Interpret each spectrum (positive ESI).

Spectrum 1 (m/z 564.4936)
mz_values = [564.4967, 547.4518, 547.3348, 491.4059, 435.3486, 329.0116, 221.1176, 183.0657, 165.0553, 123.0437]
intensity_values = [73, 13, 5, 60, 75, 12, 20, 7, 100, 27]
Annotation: C35H66NO4+; most likely C35H62O4 as [M+NH4]+. No structure assigned. This scan alone may not settle the call. (p = 0.74). RT 8.3 min.
Structure candidates for C35H62O4 [M+NH4]+, most likely first: CCCCCCCCCCCCCCCCCCOC(=O)CCc1cc(C(C)(C)C)c(O)c(C(C)(C)C)c1O (in silico) 12%; CCCCCCCCCCCCCCCCCCOC(=O)CCc1c(O)cc(C(C)(C)C)c(O)c1C(C)(C)C 5%; CCCCCCCCCCCCCCCCCCOC(=O)CCc1cc(C(C)(C)C)c(OO)c(C(C)(C)C)c1 3%; other 80%
Peak assignments: 564.4967 C35H66NO4+ (precursor); 435.3486 C27H47O4+; 221.1176 C13H17O3+; 183.0657 C9H11O4+; 165.0553 C9H9O3+; 123.0437 C7H7O2+

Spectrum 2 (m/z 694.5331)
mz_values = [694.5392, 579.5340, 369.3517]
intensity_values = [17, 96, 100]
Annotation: Tentatively the lipid PA 34:0 (C37H73O8P, [M+NH4]+). (p = 0.68). RT 11.1 min.
Peak assignments: 694.5392 C37H77NO8P+ (precursor); 369.3517 C27H45+

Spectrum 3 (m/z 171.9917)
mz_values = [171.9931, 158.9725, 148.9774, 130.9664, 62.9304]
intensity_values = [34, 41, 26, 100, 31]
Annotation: Likely inorganic or metal-containing ion. (p = 0.80). RT 11.9 min.

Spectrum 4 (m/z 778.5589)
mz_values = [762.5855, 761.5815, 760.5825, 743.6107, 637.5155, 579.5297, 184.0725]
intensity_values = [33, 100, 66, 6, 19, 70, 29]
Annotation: Likely siloxane background ion. This scan alone may not settle the call. (p = 0.92). RT 6.6 min.

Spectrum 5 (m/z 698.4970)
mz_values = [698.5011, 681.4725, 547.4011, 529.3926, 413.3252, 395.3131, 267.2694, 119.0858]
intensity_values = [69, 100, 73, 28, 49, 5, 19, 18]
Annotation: Tentative composition C42H68NO7+. (p = 0.64). RT 5.9 min.
Structure candidates for C42H64O7 [M+NH4]+, most likely first: CCCCCCCCCCCCCCCCCC(=O)OCC(O)C1OC(c2ccc(C)c(C)c2)OC2COC(c3ccc(C)c(C)c3)OC21 23%; other 77%
Peak assignments: 698.5011 C42H68NO7+ (precursor); 681.4725 C42H65O7+ (loss of NH3); 547.4011 C33H55O6+; 529.3926 C33H53O5+; 413.3252 C24H45O5+; 267.2694 C18H35O+; 119.0858 C9H11+

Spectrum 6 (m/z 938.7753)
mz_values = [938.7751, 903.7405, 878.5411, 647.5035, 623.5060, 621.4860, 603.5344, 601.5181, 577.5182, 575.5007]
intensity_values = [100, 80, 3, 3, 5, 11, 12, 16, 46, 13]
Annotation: Tentative composition C59H102NO7+. The selected precursor is its M+2 isotope peak. RT 9.3 min.

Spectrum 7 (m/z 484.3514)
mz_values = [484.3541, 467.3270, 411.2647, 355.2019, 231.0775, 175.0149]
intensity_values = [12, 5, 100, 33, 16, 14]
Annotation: Candidate ion formulas, none certain: C29H46N3O3+, score 0.77. Top candidate: [M+H]+ of C29H45N3O3. Under C29H46N3O3+: fragments: 467.3270 C29H43N2O3+, 411.2647 C25H35N2O3+, 355.2019 C21H27N2O3+, 231.0775 C12H11N2O3+. RT 13.4 min.

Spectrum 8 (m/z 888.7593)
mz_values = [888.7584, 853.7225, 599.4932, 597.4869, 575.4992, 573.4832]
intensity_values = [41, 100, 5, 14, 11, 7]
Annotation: Tentative composition C55H102NO7+. This scan alone may not settle the call. RT 9.0 min.

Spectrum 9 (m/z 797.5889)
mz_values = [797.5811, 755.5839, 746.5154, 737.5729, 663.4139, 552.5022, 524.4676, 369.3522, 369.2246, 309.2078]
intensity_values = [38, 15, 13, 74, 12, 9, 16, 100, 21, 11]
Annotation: Mass differences fit C2H2O to 755.5839, C2H4O2 to 737.5729. RT 11.3 min.

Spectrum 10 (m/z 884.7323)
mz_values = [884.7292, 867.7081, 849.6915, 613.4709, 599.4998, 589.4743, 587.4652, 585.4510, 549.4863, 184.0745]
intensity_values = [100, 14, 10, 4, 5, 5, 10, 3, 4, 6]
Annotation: Mass differences fit NH3 to 867.7081. RT 8.9 min.

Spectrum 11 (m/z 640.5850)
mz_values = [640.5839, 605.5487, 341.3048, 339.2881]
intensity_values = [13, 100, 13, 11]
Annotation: Ion formula C39H78NO5+; adduct and structure open. This ion alone may not settle the call. RT 8.6 min.

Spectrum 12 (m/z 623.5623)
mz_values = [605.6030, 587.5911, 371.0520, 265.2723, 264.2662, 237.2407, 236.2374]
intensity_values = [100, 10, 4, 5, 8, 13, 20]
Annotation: Ion formula C39H75O5+; adduct and structure open. Some main peaks are unassigned, so the spectrum may be mixed. RT 8.6 min.

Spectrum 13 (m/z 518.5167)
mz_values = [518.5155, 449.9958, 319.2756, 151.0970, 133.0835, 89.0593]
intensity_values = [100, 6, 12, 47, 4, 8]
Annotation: Tentative composition C31H68NO4+. (p = 0.72). RT 7.6 min.
Structure candidates for C31H64O4 [M+NH4]+, most likely first: 2-[2-(2-pentacosoxyethoxy)ethoxy]ethanol, CCCCCCCCCCCCCCCCCCCCCCCCCOCCOCCOCCO 39%; 1-[2-[2-(2-dodecoxyethoxy)ethoxy]ethoxy]tridecane, CCCCCCCCCCCCCOCCOCCOCCOCCCCCCCCCCCC 19%; other 42%
Peak assignments: 518.5155 C31H68NO4+ (precursor); 151.0970 C6H15O4+

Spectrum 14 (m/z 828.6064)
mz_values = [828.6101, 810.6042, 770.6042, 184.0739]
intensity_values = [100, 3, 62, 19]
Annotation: Tentatively the lipid PC 38:3;O (C46H86NO9P, [M+H]+). (p = 0.65). RT 6.8 min.
Peak assignments: 828.6101 C46H87NO9P+ (precursor); 810.6042 C46H85NO8P+ (loss of H2O); 770.6042 C44H85NO7P+ (loss of C2H2O2); 184.0739 C5H15NO4P+

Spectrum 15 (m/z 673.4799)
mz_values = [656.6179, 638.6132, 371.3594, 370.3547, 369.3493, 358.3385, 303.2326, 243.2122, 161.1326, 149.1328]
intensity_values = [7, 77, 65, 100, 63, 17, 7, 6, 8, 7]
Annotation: Fragments with one fitting formula: 161.1326 C12H17+, 149.1328 C11H17+. RT 9.3 min.

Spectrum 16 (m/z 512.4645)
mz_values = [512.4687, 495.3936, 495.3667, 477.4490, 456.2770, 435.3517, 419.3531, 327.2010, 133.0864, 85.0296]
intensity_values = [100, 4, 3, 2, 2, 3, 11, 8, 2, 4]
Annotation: Fragments with one fitting formula: 133.0864 C6H13O3+. Commonly read as 133.0864 (polyethylene glycol unit), though other structures fit. RT 5.0 min.

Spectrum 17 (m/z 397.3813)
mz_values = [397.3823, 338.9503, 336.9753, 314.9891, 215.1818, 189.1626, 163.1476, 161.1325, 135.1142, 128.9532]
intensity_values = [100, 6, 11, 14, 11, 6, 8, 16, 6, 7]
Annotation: Tentative composition C29H49+. RT 11.4 min.

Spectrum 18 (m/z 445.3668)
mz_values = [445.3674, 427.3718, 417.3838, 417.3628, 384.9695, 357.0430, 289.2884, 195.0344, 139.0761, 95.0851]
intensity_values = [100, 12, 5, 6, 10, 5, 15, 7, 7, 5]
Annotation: Tentative composition C29H49O3+. RT 9.6 min.

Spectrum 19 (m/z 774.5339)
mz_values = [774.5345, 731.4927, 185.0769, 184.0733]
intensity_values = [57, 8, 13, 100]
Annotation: Tentative composition C43H78NNaO7P+. Class: Glycerophospholipids. This scan alone may not settle the call. (p = 0.69). RT 7.4 min.

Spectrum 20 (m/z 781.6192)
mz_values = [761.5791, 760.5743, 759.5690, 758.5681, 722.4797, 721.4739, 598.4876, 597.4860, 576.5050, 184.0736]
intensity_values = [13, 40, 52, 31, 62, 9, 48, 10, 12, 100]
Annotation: Tentatively the lipid SM 40:4;O2 (C45H85N2O6P, [M+H]+). RT 6.3 min.

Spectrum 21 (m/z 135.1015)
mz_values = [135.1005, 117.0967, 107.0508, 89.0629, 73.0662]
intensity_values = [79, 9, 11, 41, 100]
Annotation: Tentative composition C6H15O3+. The call may need more than this one scan. RT 9.6 min.

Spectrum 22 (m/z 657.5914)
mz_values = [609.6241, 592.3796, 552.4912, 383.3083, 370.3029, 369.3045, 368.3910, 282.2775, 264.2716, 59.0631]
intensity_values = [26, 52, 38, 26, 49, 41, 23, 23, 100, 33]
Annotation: Tentative composition C42H77N2O3+. RT 8.9 min.

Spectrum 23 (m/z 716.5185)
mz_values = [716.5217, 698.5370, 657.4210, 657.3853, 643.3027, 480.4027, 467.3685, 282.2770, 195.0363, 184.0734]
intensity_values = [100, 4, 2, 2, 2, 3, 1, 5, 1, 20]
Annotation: Tentative composition C39H75NO8P+. (p = 0.73). RT 5.2 min.
Peak assignments: 716.5217 C39H75NO8P+ (precursor); 467.3685 C28H52O3P+; 184.0734 C5H15NO4P+

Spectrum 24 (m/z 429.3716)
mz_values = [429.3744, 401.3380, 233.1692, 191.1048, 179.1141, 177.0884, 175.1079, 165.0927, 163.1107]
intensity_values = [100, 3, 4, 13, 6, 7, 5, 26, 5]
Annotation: Tentative composition C29H49O2+. RT 6.4 min.

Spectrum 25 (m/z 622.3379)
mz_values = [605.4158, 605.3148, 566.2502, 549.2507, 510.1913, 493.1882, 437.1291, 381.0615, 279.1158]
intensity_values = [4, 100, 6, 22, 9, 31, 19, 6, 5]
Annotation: Mass differences fit NH3 to 605.3148. RT 5.2 min.

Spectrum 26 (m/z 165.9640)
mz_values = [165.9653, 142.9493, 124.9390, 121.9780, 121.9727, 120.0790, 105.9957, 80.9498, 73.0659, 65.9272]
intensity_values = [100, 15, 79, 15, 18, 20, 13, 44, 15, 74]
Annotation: Likely inorganic or metal-containing ion. (p = 0.80). RT 15.1 min.

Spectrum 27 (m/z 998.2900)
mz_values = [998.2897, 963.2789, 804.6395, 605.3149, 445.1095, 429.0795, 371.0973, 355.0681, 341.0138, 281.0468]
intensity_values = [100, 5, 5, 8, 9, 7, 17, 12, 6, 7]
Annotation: Likely siloxane background ion. This scan alone may not settle the call. (p = 0.93). RT 7.4 min.

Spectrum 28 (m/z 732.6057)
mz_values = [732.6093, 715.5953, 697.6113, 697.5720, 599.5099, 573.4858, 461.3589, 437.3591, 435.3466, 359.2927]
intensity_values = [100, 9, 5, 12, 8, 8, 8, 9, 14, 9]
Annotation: Mass differences fit H2O + NH3 to 697.5720. RT 8.8 min.

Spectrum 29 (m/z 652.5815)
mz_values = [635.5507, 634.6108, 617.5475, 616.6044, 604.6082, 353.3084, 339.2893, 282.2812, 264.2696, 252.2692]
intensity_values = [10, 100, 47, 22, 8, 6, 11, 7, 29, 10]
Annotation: Ion formula C40H78NO5+; adduct and structure open. RT 8.5 min.

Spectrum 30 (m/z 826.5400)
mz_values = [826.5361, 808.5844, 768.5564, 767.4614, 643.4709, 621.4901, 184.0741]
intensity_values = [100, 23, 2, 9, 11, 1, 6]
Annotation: Ion formula C46H78NNaO8P+; adduct and structure open. (p = 0.99). RT 5.5 min.
Peak assignments: 826.5361 C46H78NNaO8P+ (precursor); 767.4614 C43H69NaO8P+ (loss of C3H9N)

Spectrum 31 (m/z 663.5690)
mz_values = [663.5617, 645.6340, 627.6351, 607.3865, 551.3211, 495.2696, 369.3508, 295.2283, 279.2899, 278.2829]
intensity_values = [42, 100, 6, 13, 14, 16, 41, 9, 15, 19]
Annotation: Ion formula C45H75O3+; adduct and structure open. This scan alone may not settle the call. Some main peaks are unassigned, so the spectrum may be mixed. RT 8.6 min.

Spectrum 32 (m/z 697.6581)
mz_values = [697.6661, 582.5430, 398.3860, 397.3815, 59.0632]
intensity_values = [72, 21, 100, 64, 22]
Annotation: Candidate ion formulas, none certain: C46H85N2O2+, score 0.59. RT 11.3 min.

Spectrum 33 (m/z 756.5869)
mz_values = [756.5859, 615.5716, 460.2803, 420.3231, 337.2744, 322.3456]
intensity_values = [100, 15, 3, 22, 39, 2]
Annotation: Mass differences fit C2H8NO4P to 615.5716. Candidate ion formulas, none certain: C41H84NNaO7P+, score 0.58. Top candidate: [M+Na]+ of C41H84NO7P. Under C41H84NNaO7P+: fragment formulas: 615.5716 C39H76NaO3+, 460.2803 C21H44NNaO6P+, 337.2744 C21H37O3+. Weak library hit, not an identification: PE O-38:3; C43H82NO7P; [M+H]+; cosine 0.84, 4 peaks. RT 7.9 min.

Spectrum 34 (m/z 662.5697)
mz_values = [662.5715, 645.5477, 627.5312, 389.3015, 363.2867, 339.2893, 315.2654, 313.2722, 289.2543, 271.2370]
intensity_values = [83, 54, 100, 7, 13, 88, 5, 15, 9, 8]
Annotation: Tentative composition C41H76NO5+. This ion alone may not settle the call. (p = 0.51). RT 8.0 min.
Peak assignments: 662.5715 C41H76NO5+ (precursor); 645.5477 C41H73O5+ (loss of NH3); 339.2893 C21H39O3+; 289.2543 C20H33O+

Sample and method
Run type: pooled QC
Method: positive ion mode
Project: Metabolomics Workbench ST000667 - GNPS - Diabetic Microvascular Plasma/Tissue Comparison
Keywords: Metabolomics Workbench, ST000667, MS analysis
